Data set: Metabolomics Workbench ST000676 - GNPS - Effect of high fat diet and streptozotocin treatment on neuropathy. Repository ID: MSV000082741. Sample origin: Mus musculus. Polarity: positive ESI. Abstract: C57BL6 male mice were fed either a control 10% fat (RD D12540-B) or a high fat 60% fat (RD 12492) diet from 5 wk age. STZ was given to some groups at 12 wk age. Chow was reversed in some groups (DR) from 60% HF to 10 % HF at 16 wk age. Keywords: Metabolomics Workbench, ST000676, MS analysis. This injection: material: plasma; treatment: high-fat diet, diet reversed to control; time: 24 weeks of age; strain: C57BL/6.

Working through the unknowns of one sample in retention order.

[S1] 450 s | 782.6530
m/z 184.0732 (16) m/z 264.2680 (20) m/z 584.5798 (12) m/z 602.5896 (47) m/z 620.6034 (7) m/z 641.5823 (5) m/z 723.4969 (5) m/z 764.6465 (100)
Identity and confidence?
Composition C46H88NO8+; not identified further.

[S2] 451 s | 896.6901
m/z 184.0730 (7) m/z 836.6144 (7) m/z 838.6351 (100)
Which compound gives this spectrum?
Ion formula probably C49H95NNaO11+. Another ion of the same compound would help confirm this. (p = 0.59)

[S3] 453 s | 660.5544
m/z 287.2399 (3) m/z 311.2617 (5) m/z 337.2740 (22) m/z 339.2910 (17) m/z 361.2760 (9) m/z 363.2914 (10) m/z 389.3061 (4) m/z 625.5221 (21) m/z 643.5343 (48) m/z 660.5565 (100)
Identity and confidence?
Ion formula probably C41H72NO5+. What was isolated is the M+2 isotope of that ion.

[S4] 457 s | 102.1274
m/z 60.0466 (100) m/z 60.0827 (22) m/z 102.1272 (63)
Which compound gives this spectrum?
Ion formula probably C6H16N+. Some main peaks are unassigned, so the spectrum may be mixed.

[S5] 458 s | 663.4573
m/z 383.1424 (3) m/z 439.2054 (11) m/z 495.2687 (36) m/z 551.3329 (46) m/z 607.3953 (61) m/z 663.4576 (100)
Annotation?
Composition C42H64O4P+; not identified further. A better scan would help confirm this.

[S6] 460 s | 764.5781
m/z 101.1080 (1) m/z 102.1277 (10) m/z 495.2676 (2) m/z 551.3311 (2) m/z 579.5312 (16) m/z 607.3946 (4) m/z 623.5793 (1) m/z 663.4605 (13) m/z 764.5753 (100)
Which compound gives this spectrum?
Low-mass fragments fit 102.1277 C6H16N+, 101.1080 C5H13N2+.

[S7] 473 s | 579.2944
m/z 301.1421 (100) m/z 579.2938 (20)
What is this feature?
Composition C32H44NaO8+; not identified further. A better scan would help confirm this. (p = 0.97)

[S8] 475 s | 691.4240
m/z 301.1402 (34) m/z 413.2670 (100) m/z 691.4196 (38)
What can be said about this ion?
Ion formula probably C40H60NaO8+. A better scan would help confirm this. (p = 0.86).
Peaks:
  m/z 301.1402 C16H22NaO4+
  m/z 691.4196 C40H60NaO8+ precursor

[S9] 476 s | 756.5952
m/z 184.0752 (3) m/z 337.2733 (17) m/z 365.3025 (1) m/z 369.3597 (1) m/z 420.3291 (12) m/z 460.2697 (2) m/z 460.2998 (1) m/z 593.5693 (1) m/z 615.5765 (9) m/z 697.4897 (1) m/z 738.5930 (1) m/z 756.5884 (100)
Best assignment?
Composition C43H83NO7P+; not identified further.

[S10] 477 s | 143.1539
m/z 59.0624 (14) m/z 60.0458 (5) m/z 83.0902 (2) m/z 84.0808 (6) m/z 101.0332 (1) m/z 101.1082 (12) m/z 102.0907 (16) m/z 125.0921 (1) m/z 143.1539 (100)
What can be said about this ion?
Likely formula C8H18N2 ([M+H]+, ion C8H19N2+).

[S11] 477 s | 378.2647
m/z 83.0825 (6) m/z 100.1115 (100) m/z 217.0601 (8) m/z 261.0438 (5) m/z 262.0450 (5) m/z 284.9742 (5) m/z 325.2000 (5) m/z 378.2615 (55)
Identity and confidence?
Likely formula C22H35NO4 ([M+H]+, ion C22H36NO4+). Likely class: Benzene and substituted derivatives. A better scan would help confirm this. (p = 0.84).
Peaks:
  m/z 100.1115 C6H14N+
  m/z 378.2615 C22H36NO4+ precursor
Ranked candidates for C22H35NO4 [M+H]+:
  CCCCCCCCOC(=O)c1ccccc1C(=O)OCCN(CC)CC: 13%
  not listed: 87%

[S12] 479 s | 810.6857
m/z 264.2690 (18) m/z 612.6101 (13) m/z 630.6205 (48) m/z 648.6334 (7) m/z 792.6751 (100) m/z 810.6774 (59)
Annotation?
A weak lead: HexCer 42:2;O2, C48H91NO8, [M+H]+. (p = 0.55).
Peaks:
  m/z 264.2690 C18H34N+
  m/z 612.6101 C42H78NO+
  m/z 630.6205 C42H80NO2+
  m/z 792.6751 C48H90NO7+
  m/z 810.6774 C48H92NO8+ precursor

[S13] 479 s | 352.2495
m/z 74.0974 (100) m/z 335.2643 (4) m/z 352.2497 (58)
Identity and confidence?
Composition C20H34NO4+; not identified further. A better scan would help confirm this. (p = 0.92).
Peaks:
  m/z 74.0974 C4H12N+
  m/z 352.2497 C20H34NO4+ precursor

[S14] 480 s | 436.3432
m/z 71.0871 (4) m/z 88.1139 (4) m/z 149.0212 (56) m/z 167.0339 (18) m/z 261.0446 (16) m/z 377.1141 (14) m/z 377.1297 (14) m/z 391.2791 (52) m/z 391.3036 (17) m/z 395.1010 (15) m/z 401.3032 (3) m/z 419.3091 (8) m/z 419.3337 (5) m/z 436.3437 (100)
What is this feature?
Composition C26H46NO4+; not identified further. A better scan would help confirm this. Some main peaks are unassigned, so the spectrum may be mixed.

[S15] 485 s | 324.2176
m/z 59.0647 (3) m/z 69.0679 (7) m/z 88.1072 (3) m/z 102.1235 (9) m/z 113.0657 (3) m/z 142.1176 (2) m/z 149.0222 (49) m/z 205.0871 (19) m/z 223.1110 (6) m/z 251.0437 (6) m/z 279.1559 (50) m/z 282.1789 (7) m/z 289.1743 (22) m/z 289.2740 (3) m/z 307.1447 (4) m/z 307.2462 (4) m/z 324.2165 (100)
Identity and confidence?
Ion formula probably C18H30NO4+. A better scan would help confirm this.
